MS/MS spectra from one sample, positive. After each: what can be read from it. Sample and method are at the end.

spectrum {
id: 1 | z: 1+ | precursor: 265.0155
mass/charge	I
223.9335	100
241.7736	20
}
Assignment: Likely inorganic or metal-containing ion. Confidence 0.80. Retention 4.8 min. CE 35.

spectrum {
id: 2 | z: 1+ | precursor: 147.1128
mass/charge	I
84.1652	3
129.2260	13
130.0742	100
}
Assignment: Tentative composition C6H15N2O2+. This scan alone may not settle the call. Retention 5.1 min. CE 35.

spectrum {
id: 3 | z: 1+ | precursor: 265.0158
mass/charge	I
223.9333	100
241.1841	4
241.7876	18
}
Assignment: Likely inorganic or metal-containing ion. This scan alone may not settle the call. Confidence 0.78. Retention 4.9 min. CE 35.

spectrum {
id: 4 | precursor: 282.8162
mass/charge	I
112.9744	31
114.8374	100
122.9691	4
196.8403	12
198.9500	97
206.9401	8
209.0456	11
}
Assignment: Likely inorganic or metal-containing ion. Confidence 0.65. Retention 5.7 min. CE 35.

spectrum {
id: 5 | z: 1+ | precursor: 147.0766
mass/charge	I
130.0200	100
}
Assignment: Tentative composition C5H11N2O3+. This scan alone may not settle the call. Some main peaks are unassigned, so the spectrum may be mixed. Retention 5.8 min. CE 35.

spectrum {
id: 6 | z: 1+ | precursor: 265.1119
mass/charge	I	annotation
122.0586	100
123.1027	6
144.0486	52	C6H10NOS+
145.0238	4
156.0929	3
}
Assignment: Tentative composition C12H17N4OS+. This scan alone may not settle the call. Confidence 0.69. Retention 5.8 min. CE 35.

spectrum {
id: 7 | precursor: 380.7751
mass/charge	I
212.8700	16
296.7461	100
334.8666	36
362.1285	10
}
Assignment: Likely inorganic or metal-containing ion. Confidence 0.65. Retention 5.5 min. CE 35.

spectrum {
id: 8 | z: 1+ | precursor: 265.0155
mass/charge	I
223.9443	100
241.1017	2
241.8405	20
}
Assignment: Likely inorganic or metal-containing ion. This scan alone may not settle the call. Confidence 0.78. Retention 4.7 min. CE 35.

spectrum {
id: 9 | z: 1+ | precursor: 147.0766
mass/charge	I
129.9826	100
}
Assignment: The ion is C5H11N2O3+. This scan alone may not settle the call. Some main peaks are unassigned, so the spectrum may be mixed. Retention 5.8 min. CE 35.

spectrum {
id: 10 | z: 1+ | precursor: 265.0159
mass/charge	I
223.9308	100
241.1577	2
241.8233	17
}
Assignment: Likely inorganic or metal-containing ion. This scan alone may not settle the call. Confidence 0.78. Retention 4.7 min. CE 35.

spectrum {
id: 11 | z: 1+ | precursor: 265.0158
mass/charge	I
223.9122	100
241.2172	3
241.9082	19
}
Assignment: Likely inorganic or metal-containing ion. This scan alone may not settle the call. Confidence 0.78. Retention 4.7 min. CE 35.

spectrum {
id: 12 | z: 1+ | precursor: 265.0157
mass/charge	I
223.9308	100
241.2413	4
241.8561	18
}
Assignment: Likely inorganic or metal-containing ion. This scan alone may not settle the call. Confidence 0.78. Retention 4.9 min. CE 35.

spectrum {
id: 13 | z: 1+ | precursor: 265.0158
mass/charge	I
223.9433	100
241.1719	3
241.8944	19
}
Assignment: Likely inorganic or metal-containing ion. This scan alone may not settle the call. Confidence 0.78. Retention 4.7 min. CE 35.

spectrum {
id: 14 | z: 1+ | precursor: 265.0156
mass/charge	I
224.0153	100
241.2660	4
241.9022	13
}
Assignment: Likely inorganic or metal-containing ion. This scan alone may not settle the call. Confidence 0.78. Retention 4.8 min. CE 35.

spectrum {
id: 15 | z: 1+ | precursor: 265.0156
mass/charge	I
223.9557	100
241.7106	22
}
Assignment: Likely inorganic or metal-containing ion. This scan alone may not settle the call. Confidence 0.78. Retention 4.7 min. CE 35.

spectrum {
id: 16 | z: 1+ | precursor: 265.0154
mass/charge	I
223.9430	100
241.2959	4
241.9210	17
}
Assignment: Likely inorganic or metal-containing ion. This scan alone may not settle the call. Confidence 0.78. Retention 4.9 min. CE 35.

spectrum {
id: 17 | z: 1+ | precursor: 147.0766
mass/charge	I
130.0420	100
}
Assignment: Tentative composition C5H11N2O3+. This scan alone may not settle the call. Some main peaks are unassigned, so the spectrum may be mixed. Retention 5.8 min. CE 35.

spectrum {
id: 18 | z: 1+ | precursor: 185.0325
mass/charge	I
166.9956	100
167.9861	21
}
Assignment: The ion is C5H10KN2O3+. This ion alone may not settle the call. Some main peaks are unassigned, so the spectrum may be mixed. Retention 5.8 min. CE 35.

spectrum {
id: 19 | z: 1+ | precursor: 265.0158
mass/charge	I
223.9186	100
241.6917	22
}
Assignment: Likely inorganic or metal-containing ion. This scan alone may not settle the call. Confidence 0.78. Retention 4.8 min. CE 35.

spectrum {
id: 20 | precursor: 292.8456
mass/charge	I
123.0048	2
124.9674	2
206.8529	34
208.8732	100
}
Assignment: Likely inorganic or metal-containing ion. Confidence 0.65. Retention 5.4 min. CE 35.

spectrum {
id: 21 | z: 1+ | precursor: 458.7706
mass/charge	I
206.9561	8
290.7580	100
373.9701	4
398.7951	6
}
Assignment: Likely inorganic or metal-containing ion. This scan alone may not settle the call. Confidence 0.78. Retention 5.4 min. CE 35.

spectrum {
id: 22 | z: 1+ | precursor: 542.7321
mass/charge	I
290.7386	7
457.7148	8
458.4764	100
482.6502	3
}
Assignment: Likely inorganic or metal-containing ion. This scan alone may not settle the call. Confidence 0.78. Retention 5.4 min. CE 35.

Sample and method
Listed for the study as a whole: Physcomitrium patens, blank sample
Instrument: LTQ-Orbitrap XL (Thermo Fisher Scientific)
Sample metadata: strain: Gransden; organism: Physcomitrium patens; tissue: gametophore; treatment: 18O treatment
Project: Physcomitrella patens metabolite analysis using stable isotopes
